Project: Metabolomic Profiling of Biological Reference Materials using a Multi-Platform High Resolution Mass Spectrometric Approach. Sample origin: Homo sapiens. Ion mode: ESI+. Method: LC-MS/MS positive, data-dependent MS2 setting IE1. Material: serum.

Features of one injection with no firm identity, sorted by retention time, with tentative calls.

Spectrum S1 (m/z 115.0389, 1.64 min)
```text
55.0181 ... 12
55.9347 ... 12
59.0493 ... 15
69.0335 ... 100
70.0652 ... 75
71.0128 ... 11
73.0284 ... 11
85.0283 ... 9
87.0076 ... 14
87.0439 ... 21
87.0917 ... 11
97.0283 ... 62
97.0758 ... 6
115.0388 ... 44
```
Precursor loses H2O to 97.0283, CO to 87.0439, C2H4 to 87.0076, CH2O2 to 69.0335. Small ions: 97.0283 C5H5O2+, 87.0439 C4H7O2+, 87.0076 C3H3O3+, 85.0283 C4H5O2+, 73.0284 C3H5O2+, 71.0128 C3H3O2+, 69.0335 C4H5O+, 59.0493 C3H7O+, 55.0181 C3H3O+. No confident formula. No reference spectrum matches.

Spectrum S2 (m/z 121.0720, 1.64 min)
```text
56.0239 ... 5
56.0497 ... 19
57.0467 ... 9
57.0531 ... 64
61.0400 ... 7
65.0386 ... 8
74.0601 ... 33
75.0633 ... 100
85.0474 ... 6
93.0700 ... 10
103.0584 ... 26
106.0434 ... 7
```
Best ion formula, uncertain: C2H9N4O2+. This ion alone may not settle the call.

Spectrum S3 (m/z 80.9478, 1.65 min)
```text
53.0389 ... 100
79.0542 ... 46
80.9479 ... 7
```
No confident formula. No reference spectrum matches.

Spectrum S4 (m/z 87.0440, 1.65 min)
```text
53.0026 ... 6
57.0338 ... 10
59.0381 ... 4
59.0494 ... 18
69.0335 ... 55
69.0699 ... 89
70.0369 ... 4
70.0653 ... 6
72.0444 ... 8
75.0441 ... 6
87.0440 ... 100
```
Likely formula C4H6O2 ([M+H]+, ion C4H7O2+).

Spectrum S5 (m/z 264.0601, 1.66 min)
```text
82.9448 ... 4
86.0965 ... 15 "C5H12N+ (loss of C2H4NaO6P)"
104.1069 ... 5 "C5H14NO+ (loss of C2H2NaO5P)"
146.9818 ... 17 "C2H5NaO4P+ (loss of C5H11NO2)"
204.9872 ... 100 "C4H7NaO6P+ (loss of C3H9N)"
206.0552 ... 87 "C5H14NNaO4P+ (loss of C2H2O2)"
264.0587 ... 45 "C7H16NNaO6P+ precursor"
```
Best ion formula, uncertain: C7H16NNaO6P+. This ion alone may not settle the call. Confidence 0.71.

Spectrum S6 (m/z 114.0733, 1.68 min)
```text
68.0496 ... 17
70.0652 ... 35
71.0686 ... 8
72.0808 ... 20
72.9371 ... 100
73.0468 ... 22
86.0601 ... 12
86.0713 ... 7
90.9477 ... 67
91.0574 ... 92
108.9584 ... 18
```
No confident formula. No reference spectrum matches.

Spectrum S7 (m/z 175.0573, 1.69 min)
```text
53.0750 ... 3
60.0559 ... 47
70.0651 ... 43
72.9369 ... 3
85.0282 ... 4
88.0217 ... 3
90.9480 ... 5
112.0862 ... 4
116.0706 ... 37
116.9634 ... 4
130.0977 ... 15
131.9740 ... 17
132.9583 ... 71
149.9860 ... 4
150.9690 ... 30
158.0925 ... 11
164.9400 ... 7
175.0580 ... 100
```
Small ions: 70.0651 C4H8N+. No confident formula. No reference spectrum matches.

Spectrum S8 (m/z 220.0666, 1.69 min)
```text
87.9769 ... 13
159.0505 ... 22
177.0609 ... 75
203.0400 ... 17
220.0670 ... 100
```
Precursor loses NH3 to 203.0400, HNCO to 177.0609. No confident formula. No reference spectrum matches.

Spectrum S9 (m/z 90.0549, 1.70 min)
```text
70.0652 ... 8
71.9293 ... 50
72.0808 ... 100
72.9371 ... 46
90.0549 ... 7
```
Best ion formula, uncertain: C3H8NO2+. Much of the strong signal is not assigned to this ion.

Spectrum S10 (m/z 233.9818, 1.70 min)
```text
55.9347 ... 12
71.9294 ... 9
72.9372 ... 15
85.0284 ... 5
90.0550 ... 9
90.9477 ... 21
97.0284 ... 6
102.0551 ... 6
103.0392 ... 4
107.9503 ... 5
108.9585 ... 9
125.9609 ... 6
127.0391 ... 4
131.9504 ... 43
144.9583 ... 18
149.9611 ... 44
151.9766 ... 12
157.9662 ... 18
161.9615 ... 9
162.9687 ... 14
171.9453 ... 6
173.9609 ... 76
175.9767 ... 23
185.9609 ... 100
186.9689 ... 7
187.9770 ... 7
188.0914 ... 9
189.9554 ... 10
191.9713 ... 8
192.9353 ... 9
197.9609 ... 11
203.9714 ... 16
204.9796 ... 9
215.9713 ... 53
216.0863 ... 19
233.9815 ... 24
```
Likely inorganic or metal-containing ion. Confidence 0.80.

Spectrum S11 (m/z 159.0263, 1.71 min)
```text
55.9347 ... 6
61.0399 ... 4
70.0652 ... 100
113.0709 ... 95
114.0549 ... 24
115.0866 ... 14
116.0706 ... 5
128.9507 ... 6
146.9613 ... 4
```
No confident formula. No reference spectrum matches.

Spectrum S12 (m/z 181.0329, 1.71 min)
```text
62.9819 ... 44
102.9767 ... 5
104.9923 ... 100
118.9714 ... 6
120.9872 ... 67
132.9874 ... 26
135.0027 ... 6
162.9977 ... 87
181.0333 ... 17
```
Best ion formula, uncertain: C4H6N4NaO3+. This ion alone may not settle the call.

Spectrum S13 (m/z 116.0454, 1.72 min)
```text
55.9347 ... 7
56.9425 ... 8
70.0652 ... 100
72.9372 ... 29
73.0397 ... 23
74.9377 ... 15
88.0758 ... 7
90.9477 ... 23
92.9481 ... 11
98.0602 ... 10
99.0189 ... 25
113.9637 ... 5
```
Likely formula C3H5N3O2 ([M+H]+, ion C3H6N3O2+). Much of the strong signal is not assigned to this ion.

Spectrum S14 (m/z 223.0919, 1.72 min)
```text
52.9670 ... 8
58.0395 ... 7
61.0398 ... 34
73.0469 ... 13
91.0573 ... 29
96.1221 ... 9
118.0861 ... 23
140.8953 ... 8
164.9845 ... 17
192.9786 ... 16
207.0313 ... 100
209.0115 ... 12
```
Ion formula C7H15N2O6+; adduct and structure open.

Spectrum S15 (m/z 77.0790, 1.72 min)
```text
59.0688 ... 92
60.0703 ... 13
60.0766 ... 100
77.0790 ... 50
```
Ion formula C3H10NO+; adduct and structure open. The selected precursor is its M+1 isotope peak.
